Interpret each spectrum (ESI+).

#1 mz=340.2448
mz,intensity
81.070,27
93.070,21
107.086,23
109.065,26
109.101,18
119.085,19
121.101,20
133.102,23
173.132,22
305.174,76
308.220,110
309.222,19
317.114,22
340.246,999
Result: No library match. No formula scored well. Low-mass fragments fit 133.102 C10H13+, 121.101 C9H13+, 119.085 C9H11+, 109.101 C8H13+, 109.065 C7H9O+, 107.086 C8H11+, 93.070 C7H9+, 81.070 C6H9+. RT = 8.2 min

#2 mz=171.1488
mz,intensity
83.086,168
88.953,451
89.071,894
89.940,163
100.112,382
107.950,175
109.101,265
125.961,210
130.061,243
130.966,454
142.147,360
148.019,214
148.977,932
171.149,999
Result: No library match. No formula scored well. Low-mass fragments fit 109.101 C8H13+, 100.112 C6H14N+, 89.071 C3H9N2O+, 83.086 C6H11+. RT = 7.9 min

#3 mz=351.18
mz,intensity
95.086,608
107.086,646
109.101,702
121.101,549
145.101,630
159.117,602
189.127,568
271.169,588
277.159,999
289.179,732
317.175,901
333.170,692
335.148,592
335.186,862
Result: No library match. No formula scored well. Low-mass fragments fit 159.117 C12H15+, 145.101 C11H13+, 121.101 C9H13+, 109.101 C8H13+, 107.086 C8H11+, 95.086 C7H11+. RT = 7.9 min

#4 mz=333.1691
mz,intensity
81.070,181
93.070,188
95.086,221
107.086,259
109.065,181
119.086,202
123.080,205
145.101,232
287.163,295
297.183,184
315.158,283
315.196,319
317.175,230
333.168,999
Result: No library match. No formula scored well. Low-mass fragments fit 145.101 C11H13+, 119.086 C9H11+, 107.086 C8H11+, 95.086 C7H11+, 93.070 C7H9+, 81.070 C6H9+. RT = 7.9 min

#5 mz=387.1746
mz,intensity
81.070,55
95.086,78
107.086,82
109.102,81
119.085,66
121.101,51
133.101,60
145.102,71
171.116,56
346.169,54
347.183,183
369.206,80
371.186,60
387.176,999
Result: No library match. No formula scored well. Low-mass fragments fit 145.102 C11H13+, 133.101 C10H13+, 121.101 C9H13+, 119.085 C9H11+, 109.102 C8H13+, 107.086 C8H11+, 95.086 C7H11+, 81.070 C6H9+. RT = 8.0 min

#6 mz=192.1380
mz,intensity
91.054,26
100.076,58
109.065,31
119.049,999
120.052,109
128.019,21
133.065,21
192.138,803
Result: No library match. No formula scored well. Low-mass fragments fit 100.076 C5H10NO+. RT = 7.9 min

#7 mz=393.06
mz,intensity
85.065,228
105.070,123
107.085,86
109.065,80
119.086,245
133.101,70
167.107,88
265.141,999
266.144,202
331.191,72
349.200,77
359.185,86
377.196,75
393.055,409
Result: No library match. No formula scored well. Low-mass fragments fit 133.101 C10H13+, 119.086 C9H11+, 109.065 C7H9O+, 107.085 C8H11+, 105.070 C8H9+, 85.065 C5H9O+. RT = 8.0 min

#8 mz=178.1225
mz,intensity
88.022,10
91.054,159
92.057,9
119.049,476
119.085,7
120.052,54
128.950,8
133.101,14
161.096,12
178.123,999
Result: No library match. No formula scored well. Low-mass fragments fit 91.054 C7H7+. Often a marker: 91.054 (benzyl or tropylium); isomers are possible. RT = 8.0 min

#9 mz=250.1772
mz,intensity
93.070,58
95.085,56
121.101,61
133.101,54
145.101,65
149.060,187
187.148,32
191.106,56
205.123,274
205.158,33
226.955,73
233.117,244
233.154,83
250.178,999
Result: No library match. No formula scored well. Low-mass fragments fit 95.085 C7H11+. RT = 8.1 min

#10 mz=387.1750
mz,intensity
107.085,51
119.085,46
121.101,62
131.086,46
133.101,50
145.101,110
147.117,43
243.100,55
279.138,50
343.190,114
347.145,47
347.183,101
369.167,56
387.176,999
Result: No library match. No formula scored well. Low-mass fragments fit 147.117 C11H15+, 145.101 C11H13+, 133.101 C10H13+, 131.086 C10H11+, 121.101 C9H13+, 119.085 C9H11+, 107.085 C8H11+. RT = 8.1 min

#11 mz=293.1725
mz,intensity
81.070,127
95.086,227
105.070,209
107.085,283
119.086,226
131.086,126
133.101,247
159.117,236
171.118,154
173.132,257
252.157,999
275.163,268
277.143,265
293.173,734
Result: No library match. No formula scored well. Low-mass fragments fit 173.132 C13H17+, 159.117 C12H15+, 107.085 C8H11+, 95.086 C7H11+, 81.070 C6H9+. RT = 7.8 min

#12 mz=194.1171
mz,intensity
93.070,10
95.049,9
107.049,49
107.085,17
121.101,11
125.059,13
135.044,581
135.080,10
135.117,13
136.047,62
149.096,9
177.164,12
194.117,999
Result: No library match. No formula scored well. RT = 8.1 min

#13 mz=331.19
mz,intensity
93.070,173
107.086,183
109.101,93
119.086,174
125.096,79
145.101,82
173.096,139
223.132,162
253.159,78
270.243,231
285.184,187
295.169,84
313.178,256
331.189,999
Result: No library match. No formula scored well. Low-mass fragments fit 145.101 C11H13+, 125.096 C8H13O+, 119.086 C9H11+, 109.101 C8H13+, 107.086 C8H11+, 93.070 C7H9+. RT = 8.2 min

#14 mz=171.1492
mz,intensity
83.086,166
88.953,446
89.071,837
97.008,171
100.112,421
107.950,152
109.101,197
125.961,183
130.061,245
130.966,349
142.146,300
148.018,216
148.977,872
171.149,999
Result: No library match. No formula scored well. Low-mass fragments fit 109.101 C8H13+, 100.112 C6H14N+, 89.071 C3H9N2O+, 83.086 C6H11+. RT = 8.1 min

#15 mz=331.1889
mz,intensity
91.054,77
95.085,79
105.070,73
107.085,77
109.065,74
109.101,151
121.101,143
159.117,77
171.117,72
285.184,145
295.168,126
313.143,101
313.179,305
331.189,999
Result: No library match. No formula scored well. Low-mass fragments fit 171.117 C13H15+, 159.117 C12H15+, 121.101 C9H13+, 109.101 C8H13+, 107.085 C8H11+, 105.070 C8H9+, 95.085 C7H11+, 91.054 C7H7+. Often a marker: 91.054 (benzyl or tropylium); isomers are possible. RT = 8.1 min

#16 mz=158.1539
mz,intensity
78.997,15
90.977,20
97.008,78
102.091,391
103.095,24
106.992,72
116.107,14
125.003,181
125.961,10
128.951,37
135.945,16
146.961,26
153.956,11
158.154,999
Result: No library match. No formula scored well. Low-mass fragments fit 102.091 C5H12NO+. RT = 8.1 min

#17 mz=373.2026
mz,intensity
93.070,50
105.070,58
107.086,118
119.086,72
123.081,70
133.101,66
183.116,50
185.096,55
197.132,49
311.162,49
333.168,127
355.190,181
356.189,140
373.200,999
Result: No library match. No formula scored well. Low-mass fragments fit 133.101 C10H13+, 123.081 C8H11O+, 119.086 C9H11+, 107.086 C8H11+, 105.070 C8H9+, 93.070 C7H9+. RT = 7.9 min

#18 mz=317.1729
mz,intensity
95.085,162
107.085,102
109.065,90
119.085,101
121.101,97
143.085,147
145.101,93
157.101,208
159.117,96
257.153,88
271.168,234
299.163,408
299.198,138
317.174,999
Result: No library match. No formula scored well. Low-mass fragments fit 159.117 C12H15+, 157.101 C12H13+, 145.101 C11H13+, 143.085 C11H11+, 121.101 C9H13+, 119.085 C9H11+, 109.065 C7H9O+, 107.085 C8H11+, 95.085 C7H11+. RT = 8.1 min

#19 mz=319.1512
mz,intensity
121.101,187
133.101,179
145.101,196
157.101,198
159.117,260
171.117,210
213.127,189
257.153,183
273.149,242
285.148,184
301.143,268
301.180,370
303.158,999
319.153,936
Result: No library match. No formula scored well. Low-mass fragments fit 159.117 C12H15+, 157.101 C12H13+, 145.101 C11H13+, 133.101 C10H13+, 121.101 C9H13+. RT = 7.9 min

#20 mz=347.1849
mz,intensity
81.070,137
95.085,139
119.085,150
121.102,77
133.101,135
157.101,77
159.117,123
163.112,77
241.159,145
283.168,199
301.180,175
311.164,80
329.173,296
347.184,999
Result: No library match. No formula scored well. Low-mass fragments fit 163.112 C11H15O+, 159.117 C12H15+, 157.101 C12H13+, 133.101 C10H13+, 121.102 C9H13+, 119.085 C9H11+, 95.085 C7H11+, 81.070 C6H9+. RT = 7.9 min

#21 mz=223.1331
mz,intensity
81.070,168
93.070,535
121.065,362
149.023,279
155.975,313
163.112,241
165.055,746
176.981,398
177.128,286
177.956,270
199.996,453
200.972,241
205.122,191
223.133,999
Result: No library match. No formula scored well. Low-mass fragments fit 121.065 C8H9O+, 93.070 C7H9+, 81.070 C6H9+. RT = 8.1 min

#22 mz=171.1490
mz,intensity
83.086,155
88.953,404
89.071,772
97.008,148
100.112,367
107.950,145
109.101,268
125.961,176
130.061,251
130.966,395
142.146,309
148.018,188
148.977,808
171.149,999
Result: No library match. No formula scored well. Low-mass fragments fit 109.101 C8H13+, 100.112 C6H14N+, 89.071 C3H9N2O+, 83.086 C6H11+. RT = 8.0 min

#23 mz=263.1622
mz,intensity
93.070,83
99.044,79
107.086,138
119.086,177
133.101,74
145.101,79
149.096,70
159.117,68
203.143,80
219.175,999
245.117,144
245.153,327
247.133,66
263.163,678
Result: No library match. No formula scored well. Low-mass fragments fit 159.117 C12H15+, 145.101 C11H13+, 133.101 C10H13+, 107.086 C8H11+, 93.070 C7H9+. RT = 7.9 min

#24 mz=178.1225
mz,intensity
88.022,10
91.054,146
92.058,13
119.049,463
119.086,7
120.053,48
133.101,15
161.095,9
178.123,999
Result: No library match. No formula scored well. Low-mass fragments fit 91.054 C7H7+. Often a marker: 91.054 (benzyl or tropylium); isomers are possible. RT = 7.9 min

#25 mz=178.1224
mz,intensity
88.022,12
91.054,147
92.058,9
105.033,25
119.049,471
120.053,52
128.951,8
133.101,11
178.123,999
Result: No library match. No formula scored well. Low-mass fragments fit 91.054 C7H7+. Often a marker: 91.054 (benzyl or tropylium); isomers are possible. RT = 8.2 min

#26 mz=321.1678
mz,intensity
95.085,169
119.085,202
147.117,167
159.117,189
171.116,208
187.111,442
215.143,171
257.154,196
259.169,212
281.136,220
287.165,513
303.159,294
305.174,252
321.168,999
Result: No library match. No formula scored well. Low-mass fragments fit 171.116 C13H15+, 159.117 C12H15+, 147.117 C11H15+, 119.085 C9H11+, 95.085 C7H11+. RT = 8.2 min

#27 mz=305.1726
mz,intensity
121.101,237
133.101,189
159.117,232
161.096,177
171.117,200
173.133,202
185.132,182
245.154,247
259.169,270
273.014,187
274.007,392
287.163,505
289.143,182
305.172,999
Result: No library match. No formula scored well. Low-mass fragments fit 133.101 C10H13+, 121.101 C9H13+. RT = 8.2 min

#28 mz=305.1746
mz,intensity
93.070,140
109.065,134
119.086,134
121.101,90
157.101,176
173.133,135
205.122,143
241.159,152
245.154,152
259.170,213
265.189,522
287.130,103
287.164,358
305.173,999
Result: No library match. No formula scored well. Low-mass fragments fit 173.133 C13H17+, 157.101 C12H13+, 121.101 C9H13+, 119.086 C9H11+, 109.065 C7H9O+, 93.070 C7H9+. RT = 8.0 min

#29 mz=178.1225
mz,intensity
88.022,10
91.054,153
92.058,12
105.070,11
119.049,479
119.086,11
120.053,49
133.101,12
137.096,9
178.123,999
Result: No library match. No formula scored well. Low-mass fragments fit 91.054 C7H7+. Often a marker: 91.054 (benzyl or tropylium); isomers are possible. RT = 8.1 min

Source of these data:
Source given for the study: environmental samples
Mass spectrometer: Q Exactive
Preparation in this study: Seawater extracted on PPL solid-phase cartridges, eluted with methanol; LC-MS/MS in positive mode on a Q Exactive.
Material: seawater dissolved organic matter
Extract: PPL solid-phase extraction
Method: positive mode
Study: Marine DOM Hawaii K-Bay Survey
